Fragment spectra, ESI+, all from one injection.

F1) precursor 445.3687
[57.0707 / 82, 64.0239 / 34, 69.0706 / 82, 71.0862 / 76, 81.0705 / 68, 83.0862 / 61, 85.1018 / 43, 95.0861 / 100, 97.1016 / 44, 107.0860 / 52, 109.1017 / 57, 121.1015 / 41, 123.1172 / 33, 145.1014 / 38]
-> Fragments with one fitting formula: 145.1014 C11H13+, 123.1172 C9H15+, 109.1017 C8H13+, 107.0860 C8H11+, 97.1016 C7H13+, 95.0861 C7H11+, 85.1018 C6H13+, 81.0705 C6H9+. Observed at 8.1 min.

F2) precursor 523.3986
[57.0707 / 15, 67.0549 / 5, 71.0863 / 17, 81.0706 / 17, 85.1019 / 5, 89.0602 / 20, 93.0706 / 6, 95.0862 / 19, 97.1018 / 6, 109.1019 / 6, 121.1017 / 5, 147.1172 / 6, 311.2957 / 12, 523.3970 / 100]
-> Fragments with one fitting formula: 147.1172 C11H15+, 89.0602 C4H9O2+. Observed at 8.2 min.

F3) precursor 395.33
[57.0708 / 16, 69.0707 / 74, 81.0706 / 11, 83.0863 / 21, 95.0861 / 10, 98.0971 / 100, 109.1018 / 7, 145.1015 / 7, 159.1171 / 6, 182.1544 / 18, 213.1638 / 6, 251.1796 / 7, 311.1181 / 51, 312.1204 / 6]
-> Fragments with one fitting formula: 159.1171 C12H15+, 145.1015 C11H13+, 109.1018 C8H13+, 95.0861 C7H11+. Observed at 8.2 min.

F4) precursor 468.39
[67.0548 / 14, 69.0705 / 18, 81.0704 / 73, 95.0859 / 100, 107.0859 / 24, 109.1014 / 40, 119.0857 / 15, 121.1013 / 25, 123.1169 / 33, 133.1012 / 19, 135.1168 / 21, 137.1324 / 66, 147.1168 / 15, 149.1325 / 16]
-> Fragments with one fitting formula: 149.1325 C11H17+, 147.1168 C11H15+, 137.1324 C10H17+, 123.1169 C9H15+, 119.0857 C9H11+, 109.1014 C8H13+, 107.0859 C8H11+, 95.0859 C7H11+, 81.0704 C6H9+, 69.0705 C5H9+, 67.0548 C5H7+. Observed at 8.2 min.

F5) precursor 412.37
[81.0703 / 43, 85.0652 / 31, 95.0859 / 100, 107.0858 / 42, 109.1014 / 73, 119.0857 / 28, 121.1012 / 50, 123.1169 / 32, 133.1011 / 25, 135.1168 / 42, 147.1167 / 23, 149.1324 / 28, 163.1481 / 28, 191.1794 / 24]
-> Fragments with one fitting formula: 163.1481 C12H19+, 149.1324 C11H17+, 147.1167 C11H15+, 123.1169 C9H15+, 119.0857 C9H11+, 109.1014 C8H13+, 107.0858 C8H11+, 95.0859 C7H11+, 85.0652 C5H9O+, 81.0703 C6H9+. Observed at 8.2 min.

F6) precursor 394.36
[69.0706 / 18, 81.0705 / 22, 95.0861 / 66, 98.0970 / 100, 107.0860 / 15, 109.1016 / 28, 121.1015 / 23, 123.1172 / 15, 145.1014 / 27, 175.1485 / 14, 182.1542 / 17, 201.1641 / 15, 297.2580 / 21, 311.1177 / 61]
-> Fragments with one fitting formula: 145.1014 C11H13+, 123.1172 C9H15+, 109.1016 C8H13+, 107.0860 C8H11+, 98.0970 C6H12N+, 95.0861 C7H11+, 81.0705 C6H9+. Observed at 8.2 min.

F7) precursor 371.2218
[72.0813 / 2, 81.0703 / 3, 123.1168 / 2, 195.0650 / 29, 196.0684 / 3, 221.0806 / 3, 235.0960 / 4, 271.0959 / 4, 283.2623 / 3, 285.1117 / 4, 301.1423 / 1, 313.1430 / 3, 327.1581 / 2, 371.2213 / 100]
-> Fragments with one fitting formula: 123.1168 C9H15+, 81.0703 C6H9+, 72.0813 C4H10N+. Observed at 8.3 min.

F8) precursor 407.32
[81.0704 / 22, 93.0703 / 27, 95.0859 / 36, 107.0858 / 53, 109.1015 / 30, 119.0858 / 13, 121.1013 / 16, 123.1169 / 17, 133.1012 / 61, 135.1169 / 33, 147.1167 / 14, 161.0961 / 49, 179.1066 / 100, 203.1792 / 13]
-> Fragments with one fitting formula: 147.1167 C11H15+, 123.1169 C9H15+, 119.0858 C9H11+, 109.1015 C8H13+, 107.0858 C8H11+, 95.0859 C7H11+, 93.0703 C7H9+, 81.0704 C6H9+. Observed at 8.2 min.

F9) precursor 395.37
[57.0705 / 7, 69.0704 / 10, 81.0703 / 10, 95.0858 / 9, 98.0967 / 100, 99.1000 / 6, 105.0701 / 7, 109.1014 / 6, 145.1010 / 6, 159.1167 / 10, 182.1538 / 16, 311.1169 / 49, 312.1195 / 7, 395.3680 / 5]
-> Fragments with one fitting formula: 159.1167 C12H15+, 145.1010 C11H13+, 109.1014 C8H13+, 105.0701 C8H9+, 98.0967 C6H12N+, 95.0858 C7H11+, 81.0703 C6H9+, 69.0704 C5H9+. Observed at 8.3 min.

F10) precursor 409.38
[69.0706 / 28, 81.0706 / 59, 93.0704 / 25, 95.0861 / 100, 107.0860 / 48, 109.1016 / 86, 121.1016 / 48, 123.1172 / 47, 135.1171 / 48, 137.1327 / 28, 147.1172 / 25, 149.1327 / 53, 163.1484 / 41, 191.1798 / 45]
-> Fragments with one fitting formula: 163.1484 C12H19+, 149.1327 C11H17+, 147.1172 C11H15+, 137.1327 C10H17+, 123.1172 C9H15+, 109.1016 C8H13+, 107.0860 C8H11+, 95.0861 C7H11+, 93.0704 C7H9+. Observed at 8.1 min.

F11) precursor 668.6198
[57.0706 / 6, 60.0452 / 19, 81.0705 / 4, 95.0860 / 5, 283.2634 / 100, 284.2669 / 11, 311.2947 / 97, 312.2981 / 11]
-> Fragments with one fitting formula: 95.0860 C7H11+. Observed at 8.0 min.

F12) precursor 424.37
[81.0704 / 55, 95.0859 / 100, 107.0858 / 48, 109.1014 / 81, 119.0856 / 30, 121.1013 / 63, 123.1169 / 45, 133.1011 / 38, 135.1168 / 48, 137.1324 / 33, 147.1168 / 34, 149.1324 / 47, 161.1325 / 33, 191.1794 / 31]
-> Fragments with one fitting formula: 161.1325 C12H17+, 149.1324 C11H17+, 147.1168 C11H15+, 137.1324 C10H17+, 123.1169 C9H15+, 119.0856 C9H11+, 109.1014 C8H13+, 107.0858 C8H11+, 95.0859 C7H11+, 81.0704 C6H9+. Observed at 8.2 min.

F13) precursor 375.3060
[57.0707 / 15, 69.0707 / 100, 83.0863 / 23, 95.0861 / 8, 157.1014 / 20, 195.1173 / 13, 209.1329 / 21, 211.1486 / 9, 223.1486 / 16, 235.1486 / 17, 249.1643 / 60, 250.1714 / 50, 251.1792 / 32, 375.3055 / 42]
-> Fragments with one fitting formula: 157.1014 C12H13+, 95.0861 C7H11+. Observed at 8.0 min.

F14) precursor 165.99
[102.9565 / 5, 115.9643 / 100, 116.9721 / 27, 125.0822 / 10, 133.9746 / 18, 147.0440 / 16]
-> Reads as inorganic or metal-containing ion. (p = 0.80). Observed at 8.0 min.

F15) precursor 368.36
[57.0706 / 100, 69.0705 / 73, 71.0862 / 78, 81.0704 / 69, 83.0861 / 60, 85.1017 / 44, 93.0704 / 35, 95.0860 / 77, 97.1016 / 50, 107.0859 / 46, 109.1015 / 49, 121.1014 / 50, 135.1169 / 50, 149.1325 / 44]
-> Fragments with one fitting formula: 149.1325 C11H17+, 109.1015 C8H13+, 107.0859 C8H11+, 97.1016 C7H13+, 95.0860 C7H11+, 93.0704 C7H9+, 85.1017 C6H13+, 83.0861 C6H11+, 81.0704 C6H9+. Observed at 8.2 min.

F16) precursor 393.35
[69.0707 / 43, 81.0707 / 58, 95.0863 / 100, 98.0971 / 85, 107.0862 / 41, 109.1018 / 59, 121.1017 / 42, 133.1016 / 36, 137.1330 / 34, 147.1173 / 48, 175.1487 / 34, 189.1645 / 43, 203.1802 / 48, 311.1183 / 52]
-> Fragments with one fitting formula: 147.1173 C11H15+, 137.1330 C10H17+, 109.1018 C8H13+. Observed at 8.0 min.

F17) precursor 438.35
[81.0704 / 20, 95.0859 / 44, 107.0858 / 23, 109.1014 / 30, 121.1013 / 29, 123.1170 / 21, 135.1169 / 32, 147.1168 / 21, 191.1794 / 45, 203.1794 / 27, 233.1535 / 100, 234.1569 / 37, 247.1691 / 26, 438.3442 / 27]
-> Fragments with one fitting formula: 147.1168 C11H15+, 123.1170 C9H15+, 109.1014 C8H13+, 107.0858 C8H11+, 95.0859 C7H11+, 81.0704 C6H9+. Observed at 8.2 min.

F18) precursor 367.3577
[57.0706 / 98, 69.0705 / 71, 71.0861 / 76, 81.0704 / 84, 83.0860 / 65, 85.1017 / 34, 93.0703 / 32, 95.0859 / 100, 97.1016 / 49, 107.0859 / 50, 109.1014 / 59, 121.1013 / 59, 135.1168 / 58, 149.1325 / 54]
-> Fragments with one fitting formula: 149.1325 C11H17+, 109.1014 C8H13+, 107.0859 C8H11+, 97.1016 C7H13+, 95.0859 C7H11+, 93.0703 C7H9+, 85.1017 C6H13+, 83.0860 C6H11+, 81.0704 C6H9+, 71.0861 C5H11+, 69.0705 C5H9+. Observed at 8.2 min.

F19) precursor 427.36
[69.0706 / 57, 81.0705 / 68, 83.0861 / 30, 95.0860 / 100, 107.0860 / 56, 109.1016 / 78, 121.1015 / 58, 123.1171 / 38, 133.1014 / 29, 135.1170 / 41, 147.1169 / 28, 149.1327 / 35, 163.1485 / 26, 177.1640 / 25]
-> Fragments with one fitting formula: 163.1485 C12H19+, 149.1327 C11H17+, 147.1169 C11H15+, 123.1171 C9H15+, 109.1016 C8H13+, 107.0860 C8H11+, 95.0860 C7H11+, 83.0861 C6H11+, 81.0705 C6H9+. Observed at 8.0 min.

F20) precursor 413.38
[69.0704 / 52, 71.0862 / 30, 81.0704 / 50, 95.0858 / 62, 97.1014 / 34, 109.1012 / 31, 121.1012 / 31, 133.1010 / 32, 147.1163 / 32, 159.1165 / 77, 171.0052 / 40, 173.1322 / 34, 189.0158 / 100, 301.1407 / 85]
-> Fragments with one fitting formula: 173.1322 C13H17+, 159.1165 C12H15+, 109.1012 C8H13+, 97.1014 C7H13+, 95.0858 C7H11+, 81.0704 C6H9+, 69.0704 C5H9+. Observed at 8.3 min.

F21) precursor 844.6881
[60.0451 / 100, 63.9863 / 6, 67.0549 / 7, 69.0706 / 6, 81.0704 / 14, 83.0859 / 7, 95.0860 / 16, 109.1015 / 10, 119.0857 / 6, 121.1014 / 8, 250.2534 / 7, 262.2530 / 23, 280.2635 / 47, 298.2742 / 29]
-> Fragments with one fitting formula: 119.0857 C9H11+, 109.1015 C8H13+, 95.0860 C7H11+, 83.0859 C6H11+, 81.0704 C6H9+. Observed at 8.2 min.

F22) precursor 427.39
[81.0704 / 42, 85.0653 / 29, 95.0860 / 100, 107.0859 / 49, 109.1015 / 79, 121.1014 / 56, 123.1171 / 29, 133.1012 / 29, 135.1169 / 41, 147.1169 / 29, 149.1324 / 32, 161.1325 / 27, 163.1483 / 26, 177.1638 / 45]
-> Fragments with one fitting formula: 163.1483 C12H19+, 161.1325 C12H17+, 149.1324 C11H17+, 147.1169 C11H15+, 123.1171 C9H15+, 109.1015 C8H13+, 107.0859 C8H11+, 95.0860 C7H11+, 85.0653 C5H9O+, 81.0704 C6H9+. Observed at 8.0 min.

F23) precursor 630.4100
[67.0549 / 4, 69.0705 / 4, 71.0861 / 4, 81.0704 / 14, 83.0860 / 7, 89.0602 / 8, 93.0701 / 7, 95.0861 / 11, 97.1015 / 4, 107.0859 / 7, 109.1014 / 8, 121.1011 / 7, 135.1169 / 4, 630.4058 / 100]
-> Fragments with one fitting formula: 109.1014 C8H13+, 107.0859 C8H11+, 97.1015 C7H13+, 95.0861 C7H11+, 93.0701 C7H9+, 89.0602 C4H9O2+, 83.0860 C6H11+, 81.0704 C6H9+, 71.0861 C5H11+, 69.0705 C5H9+. Observed at 8.2 min.

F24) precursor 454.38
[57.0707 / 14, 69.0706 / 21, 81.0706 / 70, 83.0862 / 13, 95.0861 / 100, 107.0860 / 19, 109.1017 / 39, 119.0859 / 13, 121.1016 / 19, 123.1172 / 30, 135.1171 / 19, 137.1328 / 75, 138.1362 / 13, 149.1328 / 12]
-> Fragments with one fitting formula: 149.1328 C11H17+, 137.1328 C10H17+, 123.1172 C9H15+, 119.0859 C9H11+, 109.1017 C8H13+, 107.0860 C8H11+, 95.0861 C7H11+. Observed at 8.1 min.

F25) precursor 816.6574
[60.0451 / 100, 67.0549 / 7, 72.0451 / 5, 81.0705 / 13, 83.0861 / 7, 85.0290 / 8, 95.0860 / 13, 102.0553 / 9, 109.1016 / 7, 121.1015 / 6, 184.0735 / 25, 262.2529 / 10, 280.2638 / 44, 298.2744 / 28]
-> Fragments with one fitting formula: 109.1016 C8H13+, 102.0553 C4H8NO2+, 95.0860 C7H11+, 85.0290 C4H5O2+, 83.0861 C6H11+, 81.0705 C6H9+. Observed at 8.0 min.

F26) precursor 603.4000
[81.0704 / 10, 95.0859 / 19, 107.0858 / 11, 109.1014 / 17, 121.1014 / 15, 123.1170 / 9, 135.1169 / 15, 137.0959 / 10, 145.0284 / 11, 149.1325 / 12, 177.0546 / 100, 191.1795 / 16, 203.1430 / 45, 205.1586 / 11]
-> Fragments with one fitting formula: 149.1325 C11H17+, 137.0959 C9H13O+, 123.1170 C9H15+, 109.1014 C8H13+, 107.0858 C8H11+, 95.0859 C7H11+, 81.0704 C6H9+. Observed at 8.1 min.

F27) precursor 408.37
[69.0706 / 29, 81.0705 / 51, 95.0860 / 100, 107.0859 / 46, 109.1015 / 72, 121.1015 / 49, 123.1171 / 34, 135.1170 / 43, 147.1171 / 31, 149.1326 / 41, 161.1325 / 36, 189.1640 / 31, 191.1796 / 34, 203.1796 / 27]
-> Best ion formula, uncertain: C30H47+. The selected precursor is its M+1 isotope peak. (p = 0.76). Observed at 8.0 min.

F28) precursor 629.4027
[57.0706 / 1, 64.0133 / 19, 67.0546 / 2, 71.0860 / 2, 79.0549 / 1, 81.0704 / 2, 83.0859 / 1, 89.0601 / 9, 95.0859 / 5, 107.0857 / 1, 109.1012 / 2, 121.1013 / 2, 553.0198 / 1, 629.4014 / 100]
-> Fragments with one fitting formula: 109.1012 C8H13+, 107.0857 C8H11+, 95.0859 C7H11+, 89.0601 C4H9O2+, 83.0859 C6H11+, 81.0704 C6H9+, 71.0860 C5H11+, 67.0546 C5H7+. Observed at 8.1 min.

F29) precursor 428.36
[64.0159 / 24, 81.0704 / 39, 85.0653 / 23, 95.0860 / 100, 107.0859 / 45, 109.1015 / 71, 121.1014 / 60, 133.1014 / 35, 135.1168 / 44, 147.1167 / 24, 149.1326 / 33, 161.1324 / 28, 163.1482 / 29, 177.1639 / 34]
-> Best ion formula, uncertain: C29H47O2+. The selected precursor is its M+1 isotope peak. (p = 0.64). Observed at 8.0 min.

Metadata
Species: Euphorbiaceae
Instrument: Q-Exactive Plus
Preparation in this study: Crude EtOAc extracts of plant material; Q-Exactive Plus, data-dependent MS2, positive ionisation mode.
Method: Q-Exactive Plus, ddMS2, positive mode
Extract: ethyl acetate
Material: plant crude extract
Setting: New Caledonia
Title: New Caledonian Euphorbiaceae part1
Keywords: euphorbiaceae, new-caledonia
MassIVE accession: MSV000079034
